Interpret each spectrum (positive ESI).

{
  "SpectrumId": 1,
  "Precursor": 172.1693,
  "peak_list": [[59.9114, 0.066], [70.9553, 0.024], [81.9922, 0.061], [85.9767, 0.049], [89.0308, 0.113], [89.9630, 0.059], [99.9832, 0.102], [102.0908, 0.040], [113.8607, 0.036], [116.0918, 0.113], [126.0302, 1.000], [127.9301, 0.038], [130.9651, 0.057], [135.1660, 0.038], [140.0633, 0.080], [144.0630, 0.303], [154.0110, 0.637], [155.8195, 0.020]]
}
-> Best ion formula, uncertain: C10H22NO+. A better scan would help confirm this. Some main peaks are unassigned, so the spectrum may be mixed. Retention 18.9 min. CE 35.

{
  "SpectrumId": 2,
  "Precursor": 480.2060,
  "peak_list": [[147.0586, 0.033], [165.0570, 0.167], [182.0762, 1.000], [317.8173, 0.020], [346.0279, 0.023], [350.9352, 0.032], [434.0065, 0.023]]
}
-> Not annotated. The spectrum may be mixed. Retention 19.1 min. CE 35.

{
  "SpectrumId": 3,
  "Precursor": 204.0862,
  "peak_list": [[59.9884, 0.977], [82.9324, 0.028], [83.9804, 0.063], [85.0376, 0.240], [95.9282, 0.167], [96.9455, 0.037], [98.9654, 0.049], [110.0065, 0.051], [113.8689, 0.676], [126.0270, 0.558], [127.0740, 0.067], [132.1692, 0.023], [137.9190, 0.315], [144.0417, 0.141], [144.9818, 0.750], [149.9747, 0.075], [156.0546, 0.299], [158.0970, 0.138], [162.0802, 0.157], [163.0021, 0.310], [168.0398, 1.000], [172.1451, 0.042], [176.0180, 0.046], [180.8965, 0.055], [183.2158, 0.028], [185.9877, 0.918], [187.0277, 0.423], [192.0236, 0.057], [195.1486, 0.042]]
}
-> Unassigned. Retention 19.1 min. CE 35.

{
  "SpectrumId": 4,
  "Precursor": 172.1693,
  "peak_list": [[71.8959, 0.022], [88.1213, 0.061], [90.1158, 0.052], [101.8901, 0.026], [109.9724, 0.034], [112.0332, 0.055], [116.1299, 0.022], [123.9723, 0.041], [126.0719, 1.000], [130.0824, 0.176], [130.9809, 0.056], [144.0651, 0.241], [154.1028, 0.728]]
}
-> Best ion formula, uncertain: C10H22NO+. Some main peaks are unassigned, so the spectrum may be mixed. Retention 19.3 min. CE 35.

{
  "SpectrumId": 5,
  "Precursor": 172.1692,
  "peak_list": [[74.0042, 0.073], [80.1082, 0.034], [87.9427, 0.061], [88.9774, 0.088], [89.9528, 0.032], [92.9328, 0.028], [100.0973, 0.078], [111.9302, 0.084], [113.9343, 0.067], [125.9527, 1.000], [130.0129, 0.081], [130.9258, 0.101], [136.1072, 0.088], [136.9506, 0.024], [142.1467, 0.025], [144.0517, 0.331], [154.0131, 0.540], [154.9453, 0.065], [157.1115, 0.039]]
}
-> Best ion formula, uncertain: C10H22NO+. Some main peaks are unassigned, so the spectrum may be mixed. Retention 19.3 min. CE 35.

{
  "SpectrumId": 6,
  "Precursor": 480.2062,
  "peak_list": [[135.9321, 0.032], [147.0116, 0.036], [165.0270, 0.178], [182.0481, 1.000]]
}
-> Formula candidates: C24H34NO7S+ (80% of fragment height). The spectrum may be mixed. Retention 19.6 min. CE 35.

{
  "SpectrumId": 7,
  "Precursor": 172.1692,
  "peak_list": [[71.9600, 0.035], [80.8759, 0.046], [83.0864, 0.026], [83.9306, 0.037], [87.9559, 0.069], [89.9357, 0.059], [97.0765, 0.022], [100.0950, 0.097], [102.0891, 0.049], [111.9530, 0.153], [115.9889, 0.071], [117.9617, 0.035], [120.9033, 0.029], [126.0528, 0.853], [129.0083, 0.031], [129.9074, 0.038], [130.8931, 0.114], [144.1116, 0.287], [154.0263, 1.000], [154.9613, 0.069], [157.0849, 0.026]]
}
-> Best ion formula, uncertain: C10H22NO+. A better scan would help confirm this. Some main peaks are unassigned, so the spectrum may be mixed. Retention 19.6 min. CE 35.

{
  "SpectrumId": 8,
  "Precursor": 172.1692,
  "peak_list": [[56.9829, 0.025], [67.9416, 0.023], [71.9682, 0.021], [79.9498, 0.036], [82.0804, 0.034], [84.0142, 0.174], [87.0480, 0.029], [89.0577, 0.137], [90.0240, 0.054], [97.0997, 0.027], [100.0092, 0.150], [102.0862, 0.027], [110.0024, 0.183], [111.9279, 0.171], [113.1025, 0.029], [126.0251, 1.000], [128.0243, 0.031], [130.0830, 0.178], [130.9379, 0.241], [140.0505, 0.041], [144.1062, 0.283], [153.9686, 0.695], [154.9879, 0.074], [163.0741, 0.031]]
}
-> Best ion formula, uncertain: C10H22NO+. Some main peaks are unassigned, so the spectrum may be mixed. Retention 19.7 min. CE 35.

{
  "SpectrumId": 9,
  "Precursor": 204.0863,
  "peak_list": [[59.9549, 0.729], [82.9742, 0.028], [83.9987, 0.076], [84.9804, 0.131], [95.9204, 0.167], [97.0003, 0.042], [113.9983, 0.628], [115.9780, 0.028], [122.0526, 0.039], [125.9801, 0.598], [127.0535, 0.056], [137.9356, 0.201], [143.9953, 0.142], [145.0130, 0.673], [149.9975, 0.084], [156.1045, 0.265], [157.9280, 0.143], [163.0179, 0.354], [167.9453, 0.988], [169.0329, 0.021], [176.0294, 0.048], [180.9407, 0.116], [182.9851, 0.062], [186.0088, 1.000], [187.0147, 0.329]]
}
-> Best ion formula, uncertain: C8H14NO5+. This ion alone may not settle the call. Some main peaks are unassigned, so the spectrum may be mixed. Retention 20.0 min. CE 35.

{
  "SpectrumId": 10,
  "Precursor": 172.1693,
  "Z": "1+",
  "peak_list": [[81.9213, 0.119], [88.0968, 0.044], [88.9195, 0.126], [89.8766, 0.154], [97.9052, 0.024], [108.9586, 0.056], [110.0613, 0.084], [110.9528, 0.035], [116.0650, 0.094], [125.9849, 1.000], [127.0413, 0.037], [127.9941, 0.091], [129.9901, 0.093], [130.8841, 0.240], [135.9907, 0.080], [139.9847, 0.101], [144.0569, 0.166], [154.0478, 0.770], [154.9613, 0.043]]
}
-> Best ion formula, uncertain: C10H22NO+. Some main peaks are unassigned, so the spectrum may be mixed. Retention 20.0 min. CE 35.

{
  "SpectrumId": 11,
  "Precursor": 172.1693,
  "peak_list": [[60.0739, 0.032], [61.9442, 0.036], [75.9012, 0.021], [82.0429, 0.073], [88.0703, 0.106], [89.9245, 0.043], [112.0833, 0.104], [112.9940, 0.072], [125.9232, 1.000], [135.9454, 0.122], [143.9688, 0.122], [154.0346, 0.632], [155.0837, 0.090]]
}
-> Best ion formula, uncertain: C10H22NO+. A better scan would help confirm this. Some main peaks are unassigned, so the spectrum may be mixed. The spectrum may be mixed. Retention 20.1 min. CE 35.

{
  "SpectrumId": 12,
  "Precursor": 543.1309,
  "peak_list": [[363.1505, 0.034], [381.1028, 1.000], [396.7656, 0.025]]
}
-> Formula candidates: C16H32O18P+ (82% of fragment height). Retention 20.2 min. CE 35.

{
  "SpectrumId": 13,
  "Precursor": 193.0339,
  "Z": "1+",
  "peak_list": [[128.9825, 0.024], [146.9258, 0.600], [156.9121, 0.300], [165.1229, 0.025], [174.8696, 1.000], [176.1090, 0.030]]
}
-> Reads as inorganic or metal-containing ion. The spectrum may be mixed. Retention 20.7 min. CE 35.

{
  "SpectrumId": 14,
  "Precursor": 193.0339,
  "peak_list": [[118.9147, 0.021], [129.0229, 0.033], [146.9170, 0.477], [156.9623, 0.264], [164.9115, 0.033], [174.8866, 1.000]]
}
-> Reads as inorganic or metal-containing ion. The spectrum may be mixed. Retention 20.7 min. CE 35.

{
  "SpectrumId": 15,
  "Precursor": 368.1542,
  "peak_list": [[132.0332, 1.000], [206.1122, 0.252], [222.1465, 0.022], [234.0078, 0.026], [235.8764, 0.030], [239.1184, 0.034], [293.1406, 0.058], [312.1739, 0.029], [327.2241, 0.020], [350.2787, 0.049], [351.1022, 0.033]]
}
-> Unassigned. Retention 20.9 min. CE 35.

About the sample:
Listed for the study as a whole: Petroselinum crispum, blank sample
Mass spectrometer: LTQ-FT (Thermo Fisher Scientific)
This injection: treatment: greenhouse grown; organism: Petroselinum crispum; cultivar: Paramount; tissue: shoot
Data set: LC-MS analysis of parsley
